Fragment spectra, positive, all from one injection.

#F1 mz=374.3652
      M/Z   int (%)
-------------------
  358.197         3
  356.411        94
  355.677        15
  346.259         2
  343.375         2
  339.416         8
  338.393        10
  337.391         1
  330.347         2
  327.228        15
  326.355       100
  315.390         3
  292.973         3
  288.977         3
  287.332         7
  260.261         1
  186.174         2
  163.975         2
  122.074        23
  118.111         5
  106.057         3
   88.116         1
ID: Best ion formula, uncertain: C22H48NO3+. This scan alone may not settle the call. Some main peaks are unassigned, so the spectrum may be mixed. RT = 620 s

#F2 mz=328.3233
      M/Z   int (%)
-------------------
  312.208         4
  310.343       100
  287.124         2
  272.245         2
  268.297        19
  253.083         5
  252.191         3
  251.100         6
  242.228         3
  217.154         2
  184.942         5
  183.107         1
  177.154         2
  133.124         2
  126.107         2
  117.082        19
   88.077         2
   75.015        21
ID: Best ion formula, uncertain: C20H42NO2+. Some main peaks are unassigned, so the spectrum may be mixed. RT = 621 s

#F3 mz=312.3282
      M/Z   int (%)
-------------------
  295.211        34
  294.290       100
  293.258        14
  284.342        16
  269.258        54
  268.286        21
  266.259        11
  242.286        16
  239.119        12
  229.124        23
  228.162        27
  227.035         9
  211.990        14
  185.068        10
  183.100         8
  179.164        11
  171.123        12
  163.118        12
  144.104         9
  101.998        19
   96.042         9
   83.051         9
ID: Best ion formula, uncertain: C20H42NO+. This scan alone may not settle the call. Some main peaks are unassigned, so the spectrum may be mixed. RT = 627 s

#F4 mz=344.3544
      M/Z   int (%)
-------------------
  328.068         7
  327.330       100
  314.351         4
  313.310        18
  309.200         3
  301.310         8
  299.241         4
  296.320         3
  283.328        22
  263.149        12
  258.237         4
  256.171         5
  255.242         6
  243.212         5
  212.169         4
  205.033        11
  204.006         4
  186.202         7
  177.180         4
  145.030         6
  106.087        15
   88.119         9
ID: Best ion formula, uncertain: C21H46NO2+. RT = 635 s

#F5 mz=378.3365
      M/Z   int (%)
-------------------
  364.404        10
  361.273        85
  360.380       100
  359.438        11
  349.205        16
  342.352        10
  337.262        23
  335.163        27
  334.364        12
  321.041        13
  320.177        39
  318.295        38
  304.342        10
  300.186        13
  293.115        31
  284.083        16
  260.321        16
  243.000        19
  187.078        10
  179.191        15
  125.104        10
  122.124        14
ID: Ion formula C22H45NNaO2+; adduct and structure open. Another ion of the same compound would help confirm this. Some main peaks are unassigned, so the spectrum may be mixed. RT = 640 s

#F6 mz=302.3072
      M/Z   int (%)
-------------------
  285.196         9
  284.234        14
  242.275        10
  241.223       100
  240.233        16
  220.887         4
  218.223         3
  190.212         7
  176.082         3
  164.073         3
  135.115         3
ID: Best ion formula, uncertain: C18H40NO2+. Some main peaks are unassigned, so the spectrum may be mixed. RT = 643 s

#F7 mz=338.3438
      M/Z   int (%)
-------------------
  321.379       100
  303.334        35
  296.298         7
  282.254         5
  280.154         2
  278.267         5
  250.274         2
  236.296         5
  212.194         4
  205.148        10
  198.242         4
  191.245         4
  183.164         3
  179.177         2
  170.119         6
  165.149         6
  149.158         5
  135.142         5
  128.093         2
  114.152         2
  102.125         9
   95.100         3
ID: Best ion formula, uncertain: C22H44NO+. This scan alone may not settle the call. Some main peaks are unassigned, so the spectrum may be mixed. RT = 647 s

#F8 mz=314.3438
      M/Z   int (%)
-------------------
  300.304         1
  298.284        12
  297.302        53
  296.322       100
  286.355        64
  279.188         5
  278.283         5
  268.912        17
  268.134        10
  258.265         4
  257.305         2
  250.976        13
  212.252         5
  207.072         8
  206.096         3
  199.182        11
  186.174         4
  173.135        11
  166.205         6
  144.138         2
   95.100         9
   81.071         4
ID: Best ion formula, uncertain: C20H44NO+. This scan alone may not settle the call. Some main peaks are unassigned, so the spectrum may be mixed. RT = 648 s

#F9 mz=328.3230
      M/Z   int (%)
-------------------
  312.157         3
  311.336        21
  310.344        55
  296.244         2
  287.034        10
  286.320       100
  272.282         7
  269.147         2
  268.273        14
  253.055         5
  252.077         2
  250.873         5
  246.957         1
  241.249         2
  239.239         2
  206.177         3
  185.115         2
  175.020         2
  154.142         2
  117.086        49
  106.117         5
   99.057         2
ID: Best ion formula, uncertain: C20H42NO2+. Some main peaks are unassigned, so the spectrum may be mixed. RT = 652 s

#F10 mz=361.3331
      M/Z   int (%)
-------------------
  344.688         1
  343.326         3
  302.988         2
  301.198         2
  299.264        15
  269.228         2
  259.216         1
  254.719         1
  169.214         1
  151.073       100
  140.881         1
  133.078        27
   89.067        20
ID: Ion formula C21H45O4+; adduct and structure open. This scan alone may not settle the call. Some main peaks are unassigned, so the spectrum may be mixed. RT = 652 s

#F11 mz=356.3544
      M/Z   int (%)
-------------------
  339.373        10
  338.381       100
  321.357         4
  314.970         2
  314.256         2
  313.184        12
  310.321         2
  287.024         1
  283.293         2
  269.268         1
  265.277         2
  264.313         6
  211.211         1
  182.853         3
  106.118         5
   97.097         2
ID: Best ion formula, uncertain: C22H46NO2+. Some main peaks are unassigned, so the spectrum may be mixed. RT = 654 s

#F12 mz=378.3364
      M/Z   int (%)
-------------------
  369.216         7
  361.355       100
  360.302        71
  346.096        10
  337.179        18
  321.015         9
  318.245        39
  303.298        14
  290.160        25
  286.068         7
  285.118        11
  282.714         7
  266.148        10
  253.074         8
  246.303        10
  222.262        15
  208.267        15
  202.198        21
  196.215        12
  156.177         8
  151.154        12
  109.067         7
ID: Best ion formula, uncertain: C22H45NNaO2+. Another ion of the same compound would help confirm this. Some main peaks are unassigned, so the spectrum may be mixed. RT = 660 s

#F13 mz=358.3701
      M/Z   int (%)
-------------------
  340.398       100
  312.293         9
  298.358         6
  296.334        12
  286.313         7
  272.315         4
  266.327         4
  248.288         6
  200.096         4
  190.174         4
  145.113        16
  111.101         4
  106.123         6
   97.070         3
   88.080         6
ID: Ion formula C22H48NO2+; adduct and structure open. RT = 667 s

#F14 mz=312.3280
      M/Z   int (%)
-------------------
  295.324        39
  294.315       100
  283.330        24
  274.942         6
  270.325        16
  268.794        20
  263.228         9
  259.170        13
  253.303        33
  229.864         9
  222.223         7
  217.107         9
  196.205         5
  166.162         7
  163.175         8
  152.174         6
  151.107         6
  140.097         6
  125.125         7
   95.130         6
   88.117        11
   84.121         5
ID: Best ion formula, uncertain: C20H42NO+. RT = 670 s

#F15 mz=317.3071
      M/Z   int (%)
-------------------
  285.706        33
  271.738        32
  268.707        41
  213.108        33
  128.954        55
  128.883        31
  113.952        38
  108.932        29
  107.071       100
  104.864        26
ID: Best ion formula, uncertain: C19H41O3+. This scan alone may not settle the call. RT = 673 s

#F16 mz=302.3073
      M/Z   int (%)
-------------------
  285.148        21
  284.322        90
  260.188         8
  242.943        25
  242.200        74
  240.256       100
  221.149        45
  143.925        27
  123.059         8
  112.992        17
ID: Ion formula C18H40NO2+; adduct and structure open. Some main peaks are unassigned, so the spectrum may be mixed. RT = 678 s

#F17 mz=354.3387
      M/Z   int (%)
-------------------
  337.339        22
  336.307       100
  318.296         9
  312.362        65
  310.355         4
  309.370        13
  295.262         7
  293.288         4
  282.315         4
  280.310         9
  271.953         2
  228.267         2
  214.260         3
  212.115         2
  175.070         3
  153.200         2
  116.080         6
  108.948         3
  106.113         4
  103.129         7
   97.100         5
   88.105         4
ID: Best ion formula, uncertain: C22H44NO2+. Some main peaks are unassigned, so the spectrum may be mixed. RT = 679 s

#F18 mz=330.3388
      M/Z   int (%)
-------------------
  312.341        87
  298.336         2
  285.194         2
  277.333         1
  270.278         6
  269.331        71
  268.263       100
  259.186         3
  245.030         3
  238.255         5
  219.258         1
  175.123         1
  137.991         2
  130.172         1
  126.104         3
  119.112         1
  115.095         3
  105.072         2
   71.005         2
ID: Best ion formula, uncertain: C20H44NO2+. This scan alone may not settle the call. RT = 682 s

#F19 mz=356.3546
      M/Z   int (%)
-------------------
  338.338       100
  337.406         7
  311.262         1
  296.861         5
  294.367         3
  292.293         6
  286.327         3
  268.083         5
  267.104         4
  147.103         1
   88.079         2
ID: Best ion formula, uncertain: C22H46NO2+. Some main peaks are unassigned, so the spectrum may be mixed. RT = 684 s

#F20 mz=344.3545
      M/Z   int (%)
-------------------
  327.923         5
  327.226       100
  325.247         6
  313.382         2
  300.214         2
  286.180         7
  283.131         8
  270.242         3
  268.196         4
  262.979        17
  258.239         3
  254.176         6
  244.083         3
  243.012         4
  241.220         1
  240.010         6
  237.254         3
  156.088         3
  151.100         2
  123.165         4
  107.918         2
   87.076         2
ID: Best ion formula, uncertain: C21H46NO2+. This scan alone may not settle the call. Some main peaks are unassigned, so the spectrum may be mixed. RT = 685 s

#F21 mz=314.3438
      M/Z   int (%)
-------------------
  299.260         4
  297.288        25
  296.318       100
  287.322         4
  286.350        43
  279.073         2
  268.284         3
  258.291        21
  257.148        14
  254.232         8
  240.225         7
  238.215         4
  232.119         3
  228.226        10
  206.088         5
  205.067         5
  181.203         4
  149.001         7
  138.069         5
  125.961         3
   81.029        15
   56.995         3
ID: Best ion formula, uncertain: C20H44NO+. This scan alone may not settle the call. Some main peaks are unassigned, so the spectrum may be mixed. RT = 685 s

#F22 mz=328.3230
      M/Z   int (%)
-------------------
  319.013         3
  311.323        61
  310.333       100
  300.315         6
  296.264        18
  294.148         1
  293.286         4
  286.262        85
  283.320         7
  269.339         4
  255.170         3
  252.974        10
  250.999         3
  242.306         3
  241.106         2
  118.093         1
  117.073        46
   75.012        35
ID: Best ion formula, uncertain: C20H42NO2+. Some main peaks are unassigned, so the spectrum may be mixed. RT = 693 s

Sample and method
Organism: Homo sapiens
Acquired on: LTQ Orbitrap Velos
Treatment: viral protein NSP7 plasmid
Time: 48 h
Material: cells
Strain: HEK293T
Study: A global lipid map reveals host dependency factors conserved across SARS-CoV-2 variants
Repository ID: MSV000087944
